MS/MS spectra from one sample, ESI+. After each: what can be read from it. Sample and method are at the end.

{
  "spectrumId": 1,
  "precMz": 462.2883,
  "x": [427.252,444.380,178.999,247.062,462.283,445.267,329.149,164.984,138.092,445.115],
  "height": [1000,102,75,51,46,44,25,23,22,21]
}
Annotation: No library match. Ranked ion formulas (unconfirmed): C23H44NO6S+ (score 0.14, explains 62%). Mass differences fit H2O + NH3 to 427.252. Elutes at 4.6 min.

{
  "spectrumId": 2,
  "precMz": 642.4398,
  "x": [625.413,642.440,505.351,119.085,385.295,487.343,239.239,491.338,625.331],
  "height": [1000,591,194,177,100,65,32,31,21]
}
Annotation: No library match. Ranked ion formulas (unconfirmed): C38H60NO7+ (score 0.58, explains 83%). Assuming C38H60NO7+: peaks explained: 625.413 C38H57O7+, 505.351 C30H49O6+, 487.343 C30H47O5+, 385.295 C22H41O5+, 119.085 C9H11+. Mass differences fit NH3 to 625.413. Elutes at 4.6 min.

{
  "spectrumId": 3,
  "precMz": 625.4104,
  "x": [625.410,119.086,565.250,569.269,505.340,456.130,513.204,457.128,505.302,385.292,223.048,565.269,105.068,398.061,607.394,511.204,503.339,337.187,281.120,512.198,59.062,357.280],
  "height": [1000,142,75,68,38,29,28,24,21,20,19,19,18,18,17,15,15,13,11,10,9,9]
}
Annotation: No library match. No confident formula. Mass differences fit H2O to 607.394. Small ions: 119.086 C9H11+. Elutes at 4.6 min.

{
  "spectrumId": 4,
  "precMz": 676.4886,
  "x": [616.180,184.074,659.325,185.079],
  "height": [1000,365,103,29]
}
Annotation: Ion formula C36H71NO8P+; adduct and structure open. Elutes at 4.7 min.

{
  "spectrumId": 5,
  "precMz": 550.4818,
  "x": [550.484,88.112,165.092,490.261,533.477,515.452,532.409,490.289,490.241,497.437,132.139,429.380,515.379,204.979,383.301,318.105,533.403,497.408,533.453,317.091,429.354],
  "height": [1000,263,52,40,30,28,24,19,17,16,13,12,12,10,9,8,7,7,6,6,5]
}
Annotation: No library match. Ranked ion formulas (unconfirmed): C34H64NO4+ (score 0.19, explains 50%). Small ions: 132.139 C7H18NO+, 88.112 C5H14N+. Elutes at 4.9 min.

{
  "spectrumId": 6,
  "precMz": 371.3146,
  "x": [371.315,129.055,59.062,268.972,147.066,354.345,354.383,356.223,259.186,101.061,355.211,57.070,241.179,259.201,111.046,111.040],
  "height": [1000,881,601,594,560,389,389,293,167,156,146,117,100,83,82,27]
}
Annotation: Ion C22H43O4+, likely [M+H]+ of C22H42O4; structure open. Elutes at 4.9 min.

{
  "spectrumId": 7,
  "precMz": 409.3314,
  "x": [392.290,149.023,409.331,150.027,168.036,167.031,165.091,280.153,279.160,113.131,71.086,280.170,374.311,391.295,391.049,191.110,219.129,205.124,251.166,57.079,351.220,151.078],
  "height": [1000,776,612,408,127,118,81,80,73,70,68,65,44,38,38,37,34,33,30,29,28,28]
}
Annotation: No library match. No confident formula. Small ions: 113.131 C8H17+, 71.086 C5H11+. Elutes at 4.9 min.

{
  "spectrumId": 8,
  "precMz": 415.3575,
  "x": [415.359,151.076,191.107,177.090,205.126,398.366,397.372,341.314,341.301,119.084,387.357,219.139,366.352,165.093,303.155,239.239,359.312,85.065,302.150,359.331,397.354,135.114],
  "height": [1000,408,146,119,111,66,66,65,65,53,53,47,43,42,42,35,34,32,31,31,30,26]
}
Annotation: Best ion formula, uncertain: C28H47O2+. This spectrum alone may not be enough to confirm it. Elutes at 5.0 min.
Fragment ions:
85.065: C5H9O+
151.076: C9H11O2+
177.090: C11H13O2+
191.107: C12H15O2+
219.139: C14H19O2+ (C14H28 lost)
359.331: C25H43O+ (C3H4O lost)
415.359: C28H47O2+ (precursor)

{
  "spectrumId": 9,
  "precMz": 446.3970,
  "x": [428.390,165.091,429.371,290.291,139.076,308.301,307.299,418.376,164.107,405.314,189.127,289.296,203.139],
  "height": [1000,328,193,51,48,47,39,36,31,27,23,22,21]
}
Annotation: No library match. Ranked ion formulas (unconfirmed): C29H52NO2+ (score 0.89, explains 64%). The first would be C29H51NO2 as [M+H]+. Assuming C29H52NO2+: assigned ions: 429.371 C29H49O2+, 428.390 C29H50NO+, 165.091 C10H13O2+, 139.076 C8H11O2+. Mass differences fit NH3 to 429.371. Elutes at 5.0 min.

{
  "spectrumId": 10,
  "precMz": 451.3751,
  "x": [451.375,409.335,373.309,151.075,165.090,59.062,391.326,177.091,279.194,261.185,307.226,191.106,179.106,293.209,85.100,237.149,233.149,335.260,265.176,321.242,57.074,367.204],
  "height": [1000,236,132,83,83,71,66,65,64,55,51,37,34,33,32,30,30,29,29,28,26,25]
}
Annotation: Best ion formula, uncertain: C28H51O4+. Elutes at 5.5 min.
Fragment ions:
85.100: C6H13+
151.075: C9H11O2+
165.090: C10H13O2+
177.091: C11H13O2+
179.106: C11H15O2+
191.106: C12H15O2+
237.149: C14H21O3+
279.194: C17H27O3+ (C11H24O lost)
293.209: C18H29O3+ (C10H22O lost)
307.226: C19H31O3+ (C9H20O lost)
321.242: C20H33O3+ (C8H18O lost)
335.260: C21H35O3+ (C7H16O lost)
373.309: C25H41O2+ (C3H10O2 lost)
451.375: C28H51O4+ (precursor)

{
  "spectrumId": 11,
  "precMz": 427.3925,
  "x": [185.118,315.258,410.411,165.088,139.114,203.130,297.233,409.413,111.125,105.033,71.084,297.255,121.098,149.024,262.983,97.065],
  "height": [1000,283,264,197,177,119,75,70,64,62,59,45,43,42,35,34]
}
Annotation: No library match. Ranked ion formulas (unconfirmed): C25H51N2O3+ (score 0.14, explains 38%). Elutes at 5.6 min.

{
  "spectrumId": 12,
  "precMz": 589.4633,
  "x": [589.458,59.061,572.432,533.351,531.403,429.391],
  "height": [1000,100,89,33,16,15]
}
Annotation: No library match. No confident formula. Mass differences fit NH3 to 572.432. Small ions: 59.061 C2H7N2+. Elutes at 5.6 min.

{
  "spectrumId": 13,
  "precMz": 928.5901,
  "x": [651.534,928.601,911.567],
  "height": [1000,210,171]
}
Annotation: Ion C49H87NO13P+, likely [M+NH4]+ of C49H83O13P; structure open. Elutes at 5.8 min.
Fragment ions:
911.567: C49H84O13P+ (NH3 lost)

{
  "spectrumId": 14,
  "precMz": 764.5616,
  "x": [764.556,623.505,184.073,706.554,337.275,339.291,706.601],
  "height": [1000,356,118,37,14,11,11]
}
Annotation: Tentatively the lipid PC O-36:6 (C44H78NO7P, [M+H]+). A better scan would help confirm this. Elutes at 6.0 min.
Fragment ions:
184.073: C5H15NO4P+
706.554: C42H77NO5P+ (C2H2O2 lost)
764.556: C44H79NO7P+ (precursor)

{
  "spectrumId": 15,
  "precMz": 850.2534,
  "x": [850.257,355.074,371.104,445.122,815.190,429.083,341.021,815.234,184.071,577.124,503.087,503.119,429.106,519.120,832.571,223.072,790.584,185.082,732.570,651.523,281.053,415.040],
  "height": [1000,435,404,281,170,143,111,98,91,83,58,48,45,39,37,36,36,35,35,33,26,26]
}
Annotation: Reads as siloxane background ion. A better scan would help confirm this. Elutes at 6.2 min.

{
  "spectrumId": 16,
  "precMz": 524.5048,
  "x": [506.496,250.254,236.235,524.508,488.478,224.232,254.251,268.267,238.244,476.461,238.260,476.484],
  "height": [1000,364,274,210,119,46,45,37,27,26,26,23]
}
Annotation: Tentatively the lipid Cer 33:1;O2 (C33H65NO3, [M+H]+). Elutes at 6.5 min.
Fragment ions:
236.235: C16H30N+
250.254: C17H32N+
506.496: C33H64NO2+ (H2O lost)
524.508: C33H66NO3+ (precursor)

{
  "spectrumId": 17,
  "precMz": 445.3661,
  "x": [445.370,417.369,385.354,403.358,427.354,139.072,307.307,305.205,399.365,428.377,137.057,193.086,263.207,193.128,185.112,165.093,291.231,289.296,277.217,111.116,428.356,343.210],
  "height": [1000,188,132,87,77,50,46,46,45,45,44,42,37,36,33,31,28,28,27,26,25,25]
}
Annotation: Best ion formula, uncertain: C29H49O3+. A better scan would help confirm this. Elutes at 6.6 min.

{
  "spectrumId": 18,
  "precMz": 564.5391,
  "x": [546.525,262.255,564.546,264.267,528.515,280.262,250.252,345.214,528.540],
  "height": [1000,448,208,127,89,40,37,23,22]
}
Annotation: Tentatively the lipid Cer 36:2;O2 (C36H69NO3, [M+H]+). Elutes at 7.0 min.
Fragment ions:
264.267: C18H34N+
528.515: C36H66NO+ (2 H2O lost)
546.525: C36H68NO2+ (H2O lost)

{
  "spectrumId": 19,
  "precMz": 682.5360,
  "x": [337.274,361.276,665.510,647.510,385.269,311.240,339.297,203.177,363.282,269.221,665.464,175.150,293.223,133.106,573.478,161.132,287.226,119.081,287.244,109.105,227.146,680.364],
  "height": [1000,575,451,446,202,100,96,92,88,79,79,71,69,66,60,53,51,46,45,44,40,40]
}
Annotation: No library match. No confident formula. Mass differences fit NH3 to 665.510. Small ions: 161.132 C12H17+. Elutes at 7.1 min.

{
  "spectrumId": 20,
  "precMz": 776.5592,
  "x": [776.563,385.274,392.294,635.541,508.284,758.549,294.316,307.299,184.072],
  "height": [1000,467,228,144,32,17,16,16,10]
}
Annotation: Tentatively the lipid PE O-40:7 (C45H78NO7P, [M+H]+). Elutes at 7.2 min.
Fragment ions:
385.274: C25H37O3+
508.284: C27H43NO6P+
635.541: C43H71O3+ (C2H8NO4P lost)
776.563: C45H79NO7P+ (precursor)

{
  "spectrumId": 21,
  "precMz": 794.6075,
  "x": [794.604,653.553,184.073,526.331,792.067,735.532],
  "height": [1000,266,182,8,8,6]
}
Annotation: Ion C46H85NO7P+, likely [M+H]+ of C46H84NO7P; structure open. Likely class: Glycerophospholipids. Elutes at 7.2 min.
Fragment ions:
184.073: C5H15NO4P+
653.553: C43H73O4+ (C3H12NO3P lost)
794.604: C46H85NO7P+ (precursor)

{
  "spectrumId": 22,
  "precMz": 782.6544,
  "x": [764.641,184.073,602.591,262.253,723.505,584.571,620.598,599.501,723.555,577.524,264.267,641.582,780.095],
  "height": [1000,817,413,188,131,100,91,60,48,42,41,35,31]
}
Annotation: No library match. No confident formula. Mass differences fit H2O to 764.641, C6H12O6 to 602.591. Elutes at 7.5 min.

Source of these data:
Source: Homo sapiens
Sample: method: reversed-phase LC-MS QTOF positive mode; material: plasma; clinical group: Pre-diabetic; neuropathy: no neuropathy
Study: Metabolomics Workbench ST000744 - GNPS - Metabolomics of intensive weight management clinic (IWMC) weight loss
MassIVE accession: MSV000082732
